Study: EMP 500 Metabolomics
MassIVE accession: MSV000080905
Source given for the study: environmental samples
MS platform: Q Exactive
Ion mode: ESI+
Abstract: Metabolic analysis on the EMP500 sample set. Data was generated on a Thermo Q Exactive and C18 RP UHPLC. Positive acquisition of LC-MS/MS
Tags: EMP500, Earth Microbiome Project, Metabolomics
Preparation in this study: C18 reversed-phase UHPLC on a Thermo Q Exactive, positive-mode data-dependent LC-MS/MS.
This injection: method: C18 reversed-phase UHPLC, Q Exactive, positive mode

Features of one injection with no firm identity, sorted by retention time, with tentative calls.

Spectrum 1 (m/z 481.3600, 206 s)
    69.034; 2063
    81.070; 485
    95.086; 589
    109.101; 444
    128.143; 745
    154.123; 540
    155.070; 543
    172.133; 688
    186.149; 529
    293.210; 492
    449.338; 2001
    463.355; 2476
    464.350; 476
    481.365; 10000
Small ions: 128.143 C8H18N+, 109.101 C8H13+, 95.086 C7H11+, 81.070 C6H9+, 69.034 C4H5O+. No formula scored well. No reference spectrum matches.

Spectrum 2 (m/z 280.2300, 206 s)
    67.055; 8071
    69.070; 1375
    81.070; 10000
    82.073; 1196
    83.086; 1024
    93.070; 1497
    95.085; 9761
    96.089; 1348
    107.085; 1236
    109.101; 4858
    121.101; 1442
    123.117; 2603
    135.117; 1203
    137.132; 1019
Small ions: 69.070 C5H9+, 67.055 C5H7+. No formula scored well. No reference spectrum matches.

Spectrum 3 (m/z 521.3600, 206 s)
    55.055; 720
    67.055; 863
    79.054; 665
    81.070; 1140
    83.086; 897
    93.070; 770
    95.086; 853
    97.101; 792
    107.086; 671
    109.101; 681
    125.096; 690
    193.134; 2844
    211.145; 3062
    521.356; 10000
Small ions: 125.096 C8H13O+, 109.101 C8H13+, 107.086 C8H11+, 97.101 C7H13+, 95.086 C7H11+, 93.070 C7H9+, 83.086 C6H11+, 81.070 C6H9+, 79.054 C6H7+, 67.055 C5H7+, 55.055 C4H7+. Candidate ion formulas, none certain: C26H53N2O6S+ (score 0.26, explains 100%); C29H49N2O6+ (score 0.16, explains 100%). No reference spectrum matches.

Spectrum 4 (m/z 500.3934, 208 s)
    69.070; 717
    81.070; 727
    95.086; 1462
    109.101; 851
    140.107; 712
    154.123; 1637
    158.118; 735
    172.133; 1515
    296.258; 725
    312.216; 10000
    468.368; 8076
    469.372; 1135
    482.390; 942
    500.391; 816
Ion formula probably C28H54NO6+. Confidence 0.82.
Peaks:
  69.070: C5H9+
  81.070: C6H9+
  95.086: C7H11+
  109.101: C8H13+
  140.107: C8H14NO+
  154.123: C9H16NO+
  158.118: C8H16NO2+
  172.133: C9H18NO2+
  296.258: C18H34NO2+
  312.216: C17H30NO4+
  468.368: C27H50NO5+ (loss of CH4O)
  500.391: precursor

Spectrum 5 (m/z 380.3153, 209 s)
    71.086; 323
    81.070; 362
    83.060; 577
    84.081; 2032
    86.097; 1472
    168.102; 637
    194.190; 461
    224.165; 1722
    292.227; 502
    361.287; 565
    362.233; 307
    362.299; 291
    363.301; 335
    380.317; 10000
Ion formula probably C23H42NO3+. Confidence 0.88.
Peaks:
  71.086: C5H11+
  81.070: C6H9+
  84.081: C5H10N+
  86.097: C5H12N+
  168.102: C9H14NO2+
  194.190: C13H24N+
  224.165: C13H22NO2+
  292.227: C18H30NO2+ (loss of C5H12O)
  380.317: precursor

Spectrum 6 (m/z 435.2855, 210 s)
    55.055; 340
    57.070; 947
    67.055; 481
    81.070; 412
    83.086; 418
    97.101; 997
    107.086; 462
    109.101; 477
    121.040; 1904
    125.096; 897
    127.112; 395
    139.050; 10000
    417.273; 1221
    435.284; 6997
Ion C24H39N2O5+, likely [M+H]+ of C24H38N2O5; structure open. Confidence 0.90.
Peaks:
  57.070: C4H9+
  67.055: C5H7+
  81.070: C6H9+
  83.086: C6H11+
  97.101: C7H13+
  107.086: C8H11+
  109.101: C8H13+
  121.040: C6H5N2O+
  125.096: C8H13O+
  139.050: C6H7N2O2+
  417.273: C24H37N2O4+ (loss of H2O)
  435.284: precursor

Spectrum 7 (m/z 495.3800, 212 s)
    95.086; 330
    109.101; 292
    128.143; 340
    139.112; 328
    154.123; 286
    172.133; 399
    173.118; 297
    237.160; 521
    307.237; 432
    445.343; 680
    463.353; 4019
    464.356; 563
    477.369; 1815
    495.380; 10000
Ion formula probably C28H51N2O5+. Confidence 0.59.
Peaks:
  95.086: C7H11+
  109.101: C8H13+
  128.143: C8H18N+
  139.112: C9H15O+
  154.123: C9H16NO+
  172.133: C9H18NO2+
  173.118: C9H17O3+
  237.160: C13H21N2O2+
  307.237: C18H31N2O2+
  445.343: C27H45N2O3+ (loss of CH6O2)
  463.353: C27H47N2O4+ (loss of CH4O)
  477.369: C28H49N2O4+ (loss of H2O)
  495.380: precursor

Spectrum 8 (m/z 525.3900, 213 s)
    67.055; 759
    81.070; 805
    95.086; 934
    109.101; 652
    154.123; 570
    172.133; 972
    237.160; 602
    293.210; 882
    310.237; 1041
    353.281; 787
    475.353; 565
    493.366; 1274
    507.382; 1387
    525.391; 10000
Ion formula probably C29H53N2O6+. Confidence 0.81.
Peaks:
  67.055: C5H7+
  81.070: C6H9+
  95.086: C7H11+
  109.101: C8H13+
  154.123: C9H16NO+
  172.133: C9H18NO2+
  237.160: C13H21N2O2+
  293.210: C18H29O3+
  310.237: C18H32NO3+
  353.281: C20H37N2O3+
  475.353: C28H47N2O4+ (loss of CH6O2)
  493.366: C28H49N2O5+ (loss of CH4O)
  507.382: C29H51N2O5+ (loss of H2O)
  525.391: precursor

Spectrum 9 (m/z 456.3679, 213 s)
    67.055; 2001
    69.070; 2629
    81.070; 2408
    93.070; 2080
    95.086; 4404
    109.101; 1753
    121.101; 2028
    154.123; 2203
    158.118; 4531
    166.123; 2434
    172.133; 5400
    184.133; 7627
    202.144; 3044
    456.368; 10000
Ion formula probably C26H50NO5+. Confidence 0.61.
Peaks:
  67.055: C5H7+
  69.070: C5H9+
  81.070: C6H9+
  93.070: C7H9+
  95.086: C7H11+
  109.101: C8H13+
  154.123: C9H16NO+
  158.118: C8H16NO2+
  166.123: C10H16NO+
  172.133: C9H18NO2+
  184.133: C10H18NO2+
  202.144: C10H20NO3+
  456.368: precursor

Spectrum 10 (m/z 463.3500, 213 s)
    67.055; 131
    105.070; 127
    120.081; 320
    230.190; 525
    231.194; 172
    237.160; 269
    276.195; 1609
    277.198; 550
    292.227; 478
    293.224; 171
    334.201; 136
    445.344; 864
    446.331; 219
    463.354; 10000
Ion formula probably C27H47N2O4+. This scan alone may not settle the call. Confidence 0.64.
Peaks:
  67.055: C5H7+
  105.070: C8H9+
  120.081: C8H10N+
  230.190: C16H24N+
  237.160: C13H21N2O2+
  276.195: C17H26NO2+
  292.227: C18H30NO2+
  293.224: C17H29N2O2+
  334.201: C19H28NO4+
  445.344: C27H45N2O3+ (loss of H2O)
  463.354: precursor

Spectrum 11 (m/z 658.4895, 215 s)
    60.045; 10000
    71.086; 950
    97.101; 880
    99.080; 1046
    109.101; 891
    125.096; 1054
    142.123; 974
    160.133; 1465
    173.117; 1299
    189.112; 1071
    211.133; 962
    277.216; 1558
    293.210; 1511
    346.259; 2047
Small ions: 109.101 C8H13+, 97.101 C7H13+, 71.086 C5H11+, 60.045 C2H6NO+. Candidate ion formulas, none certain: C36H68NO9+ (score 0.37, explains 100%). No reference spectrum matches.

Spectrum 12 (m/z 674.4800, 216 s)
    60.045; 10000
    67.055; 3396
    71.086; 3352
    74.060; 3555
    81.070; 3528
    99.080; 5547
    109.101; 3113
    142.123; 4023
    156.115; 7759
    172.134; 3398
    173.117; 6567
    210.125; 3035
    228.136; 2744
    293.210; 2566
Small ions: 172.134 C9H18NO2+, 109.101 C8H13+, 81.070 C6H9+, 74.060 C3H8NO+, 71.086 C5H11+, 67.055 C5H7+, 60.045 C2H6NO+. Candidate ion formulas, none certain: C36H68NO10+ (score 0.16, explains 100%). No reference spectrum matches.

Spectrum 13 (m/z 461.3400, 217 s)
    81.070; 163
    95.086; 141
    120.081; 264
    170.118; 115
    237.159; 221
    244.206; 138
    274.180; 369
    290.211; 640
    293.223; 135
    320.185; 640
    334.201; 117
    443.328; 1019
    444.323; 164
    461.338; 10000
Small ions: 170.118 C9H16NO2+, 120.081 C8H10N+, 95.086 C7H11+, 81.070 C6H9+. Often a marker: 120.081 (phenylalanine immonium); isomers are possible. No formula scored well. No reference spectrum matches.

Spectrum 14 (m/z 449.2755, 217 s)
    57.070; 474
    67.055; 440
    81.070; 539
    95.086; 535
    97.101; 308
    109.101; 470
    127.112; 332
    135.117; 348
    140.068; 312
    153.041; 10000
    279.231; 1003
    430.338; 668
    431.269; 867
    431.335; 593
Small ions: 95.086 C7H11+, 81.070 C6H9+. No formula scored well. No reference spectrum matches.

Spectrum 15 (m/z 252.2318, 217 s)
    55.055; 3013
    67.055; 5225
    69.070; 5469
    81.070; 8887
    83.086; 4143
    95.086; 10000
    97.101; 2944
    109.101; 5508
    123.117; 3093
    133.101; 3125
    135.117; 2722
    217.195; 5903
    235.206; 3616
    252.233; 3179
Tentatively the lipid FA 16:2 amide (C16H29NO, [M+H]+). Confidence 0.54.
Peaks:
  55.055: C4H7+
  67.055: C5H7+
  69.070: C5H9+
  81.070: C6H9+
  83.086: C6H11+
  95.086: C7H11+
  97.101: C7H13+
  109.101: C8H13+
  123.117: C9H15+
  133.101: C10H13+
  135.117: C10H15+
  217.195: C16H25+ (loss of H2O + NH3)
  235.206: C16H27O+ (loss of NH3)
  252.233: precursor

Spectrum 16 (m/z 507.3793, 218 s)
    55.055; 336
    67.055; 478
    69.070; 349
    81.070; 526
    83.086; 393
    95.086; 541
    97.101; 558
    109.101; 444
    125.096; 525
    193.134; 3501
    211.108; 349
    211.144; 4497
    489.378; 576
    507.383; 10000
Small ions: 125.096 C8H13O+, 109.101 C8H13+, 97.101 C7H13+, 95.086 C7H11+, 83.086 C6H11+, 81.070 C6H9+, 69.070 C5H9+, 67.055 C5H7+, 55.055 C4H7+. Candidate ion formulas, none certain: C29H51N2O5+ (score 0.44, explains 95%). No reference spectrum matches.

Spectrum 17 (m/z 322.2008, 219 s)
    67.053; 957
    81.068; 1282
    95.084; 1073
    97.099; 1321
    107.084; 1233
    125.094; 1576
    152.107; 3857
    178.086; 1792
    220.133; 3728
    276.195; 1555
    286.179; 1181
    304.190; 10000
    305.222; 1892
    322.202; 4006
Ion C18H28NO4+, likely [M+H]+ of C18H27NO4; structure open. Confidence 0.75.
Candidates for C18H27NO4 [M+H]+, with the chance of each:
  CC12CCC3C(CCC(=O)C3(C)CCC(=O)O)C1CCC(=O)N2 (0.13)
  7-[5-[(E)-3-oxooct-1-enyl]-1,3-oxazol-4-yl]heptanoic acid, CCCCCC(=O)C=Cc1ocnc1CCCCCCC(=O)O (0.04)
  other (0.83)
Peaks:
  152.107: C9H14NO+
  178.086: C10H12NO2+
  220.133: C13H18NO2+
  276.195: C17H26NO2+ (loss of CH2O2)
  286.179: C18H24NO2+ (loss of 2 H2O)
  304.190: C18H26NO3+ (loss of H2O)
  322.202: precursor

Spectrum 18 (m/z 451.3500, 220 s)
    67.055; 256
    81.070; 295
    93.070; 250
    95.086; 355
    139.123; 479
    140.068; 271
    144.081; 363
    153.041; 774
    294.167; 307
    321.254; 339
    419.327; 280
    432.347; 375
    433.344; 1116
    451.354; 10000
Ion formula probably C26H47N2O4+. This scan alone may not settle the call. Confidence 0.56.
Peaks:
  67.055: C5H7+
  81.070: C6H9+
  93.070: C7H9+
  95.086: C7H11+
  139.123: C8H15N2+
  144.081: C10H10N+
  321.254: C19H33N2O2+
  419.327: C25H43N2O3+ (loss of CH4O)
  433.344: C26H45N2O3+ (loss of H2O)
  451.354: precursor

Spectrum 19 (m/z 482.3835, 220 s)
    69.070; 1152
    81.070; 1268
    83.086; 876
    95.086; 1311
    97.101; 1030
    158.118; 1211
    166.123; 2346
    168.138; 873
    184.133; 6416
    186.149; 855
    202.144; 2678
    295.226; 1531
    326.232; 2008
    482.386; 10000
Candidate ion formulas, none certain: C28H52NO5+ (score 0.89, explains 100%). Under C28H52NO5+: assigned ions: 326.232 C18H32NO4+, 295.226 C18H31O3+, 202.144 C10H20NO3+, 186.149 C10H20NO2+, 184.133 C10H18NO2+, 168.138 C10H18NO+, 166.123 C10H16NO+, 158.118 C8H16NO2+, 97.101 C7H13+, 95.086 C7H11+, 83.086 C6H11+, 81.070 C6H9+, 69.070 C5H9+. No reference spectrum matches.

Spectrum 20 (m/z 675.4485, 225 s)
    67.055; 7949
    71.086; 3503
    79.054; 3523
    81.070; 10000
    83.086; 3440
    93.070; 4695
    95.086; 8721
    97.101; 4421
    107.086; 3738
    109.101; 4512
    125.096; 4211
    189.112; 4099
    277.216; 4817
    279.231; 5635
Small ions: 125.096 C8H13O+, 109.101 C8H13+, 107.086 C8H11+, 97.101 C7H13+, 95.086 C7H11+, 93.070 C7H9+, 83.086 C6H11+, 81.070 C6H9+, 79.054 C6H7+, 71.086 C5H11+, 67.055 C5H7+. No formula scored well. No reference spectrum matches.

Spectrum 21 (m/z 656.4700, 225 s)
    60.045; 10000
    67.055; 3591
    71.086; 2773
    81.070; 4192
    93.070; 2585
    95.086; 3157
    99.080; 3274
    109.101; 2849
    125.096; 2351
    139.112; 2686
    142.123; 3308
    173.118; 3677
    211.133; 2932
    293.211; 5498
Small ions: 173.118 C9H17O3+, 142.123 C8H16NO+, 109.101 C8H13+, 95.086 C7H11+, 93.070 C7H9+, 81.070 C6H9+, 71.086 C5H11+, 67.055 C5H7+, 60.045 C2H6NO+. Candidate ion formulas, none certain: C36H66NO9+ (score 0.24, explains 100%). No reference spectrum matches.

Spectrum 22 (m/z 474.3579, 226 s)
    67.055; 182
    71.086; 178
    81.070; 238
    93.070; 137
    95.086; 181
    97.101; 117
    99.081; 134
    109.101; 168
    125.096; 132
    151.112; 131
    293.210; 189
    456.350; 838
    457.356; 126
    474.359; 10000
Ion formula probably C29H48NO4+. Confidence 0.80.
Peaks:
  67.055: C5H7+
  71.086: C5H11+
  81.070: C6H9+
  93.070: C7H9+
  95.086: C7H11+
  97.101: C7H13+
  99.081: C6H11O+
  109.101: C8H13+
  125.096: C8H13O+
  151.112: C10H15O+
  293.210: C18H29O3+
  456.350: C29H46NO3+ (loss of H2O)
  474.359: precursor

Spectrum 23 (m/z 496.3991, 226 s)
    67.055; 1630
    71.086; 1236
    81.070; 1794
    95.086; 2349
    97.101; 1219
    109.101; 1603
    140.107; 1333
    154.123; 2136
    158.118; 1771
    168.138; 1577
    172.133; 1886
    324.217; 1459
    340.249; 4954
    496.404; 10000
Candidate ion formulas, none certain: C29H54NO5+ (score 0.88, explains 100%). Under C29H54NO5+: fragments: 340.249 C19H34NO4+, 324.217 C18H30NO4+, 172.133 C9H18NO2+, 168.138 C10H18NO+, 158.118 C8H16NO2+, 154.123 C9H16NO+, 109.101 C8H13+, 97.101 C7H13+, 95.086 C7H11+, 81.070 C6H9+, 71.086 C5H11+, 67.055 C5H7+. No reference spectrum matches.

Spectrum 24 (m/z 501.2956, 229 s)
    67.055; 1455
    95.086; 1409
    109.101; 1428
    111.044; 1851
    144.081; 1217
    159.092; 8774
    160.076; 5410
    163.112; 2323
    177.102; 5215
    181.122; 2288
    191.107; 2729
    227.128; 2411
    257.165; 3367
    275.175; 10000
Ion formula probably C28H41N2O6+. Confidence 0.65.
Peaks:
  67.055: C5H7+
  95.086: C7H11+
  109.101: C8H13+
  111.044: C6H7O2+
  144.081: C10H10N+
  159.092: C10H11N2+
  160.076: C10H10NO+
  163.112: C11H15O+
  177.102: C10H13N2O+
  181.122: C11H17O2+
  191.107: C12H15O2+
  227.128: C12H19O4+
  257.165: C16H21N2O+
  275.175: C16H23N2O2+

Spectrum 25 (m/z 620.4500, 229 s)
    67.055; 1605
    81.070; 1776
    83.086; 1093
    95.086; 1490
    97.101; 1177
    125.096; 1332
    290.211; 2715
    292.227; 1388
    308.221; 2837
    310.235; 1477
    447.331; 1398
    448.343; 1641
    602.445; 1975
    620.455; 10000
Candidate ion formulas, none certain: C36H62NO7+ (score 0.60, explains 91%). Under C36H62NO7+: main product ions: 602.445 C36H60NO6+, 448.343 C27H46NO4+, 447.331 C24H47O7+, 308.221 C18H30NO3+, 292.227 C18H30NO2+, 290.211 C18H28NO2+, 125.096 C8H13O+, 97.101 C7H13+, 95.086 C7H11+, 83.086 C6H11+, 81.070 C6H9+, 67.055 C5H7+. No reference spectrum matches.

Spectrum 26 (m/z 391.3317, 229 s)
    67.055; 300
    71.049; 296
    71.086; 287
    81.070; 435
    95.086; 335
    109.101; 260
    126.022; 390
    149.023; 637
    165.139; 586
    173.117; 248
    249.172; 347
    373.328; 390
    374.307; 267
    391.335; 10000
Precursor loses NH3 to 374.307. Small ions: 173.117 C9H17O3+, 165.139 C10H17N2+, 109.101 C8H13+, 95.086 C7H11+, 81.070 C6H9+, 71.086 C5H11+, 71.049 C4H7O+, 67.055 C5H7+. No formula scored well. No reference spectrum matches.

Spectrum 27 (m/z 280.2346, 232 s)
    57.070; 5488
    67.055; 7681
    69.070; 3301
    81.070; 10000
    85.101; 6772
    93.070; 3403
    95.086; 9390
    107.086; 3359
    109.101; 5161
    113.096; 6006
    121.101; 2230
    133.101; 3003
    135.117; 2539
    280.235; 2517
Ion formula probably C18H31O2+. The selected precursor is its M+1 isotope peak. Confidence 0.86.

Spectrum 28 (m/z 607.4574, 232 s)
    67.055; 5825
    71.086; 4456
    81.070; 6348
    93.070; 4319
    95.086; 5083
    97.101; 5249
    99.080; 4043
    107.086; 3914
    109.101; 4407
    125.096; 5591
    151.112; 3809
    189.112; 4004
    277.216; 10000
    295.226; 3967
Ion formula probably C36H63O7+. Another ion of the same compound would help confirm this. Confidence 0.76.
Peaks:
  67.055: C5H7+
  71.086: C5H11+
  81.070: C6H9+
  93.070: C7H9+
  95.086: C7H11+
  97.101: C7H13+
  99.080: C6H11O+
  107.086: C8H11+
  109.101: C8H13+
  125.096: C8H13O+
  151.112: C10H15O+
  189.112: C9H17O4+
  277.216: C18H29O2+
  295.226: C18H31O3+

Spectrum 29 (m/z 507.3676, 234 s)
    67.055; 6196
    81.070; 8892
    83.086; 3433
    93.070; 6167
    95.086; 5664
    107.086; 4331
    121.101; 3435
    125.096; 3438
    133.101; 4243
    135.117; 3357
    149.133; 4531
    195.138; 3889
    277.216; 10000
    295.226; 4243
Ion C30H51O6+, likely [M+H]+ of C30H50O6; structure open. Confidence 0.72.
Peaks:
  67.055: C5H7+
  81.070: C6H9+
  83.086: C6H11+
  93.070: C7H9+
  95.086: C7H11+
  107.086: C8H11+
  125.096: C8H13O+
  133.101: C10H13+
  135.117: C10H15+
  149.133: C11H17+
  195.138: C12H19O2+
  277.216: C18H29O2+
  295.226: C18H31O3+
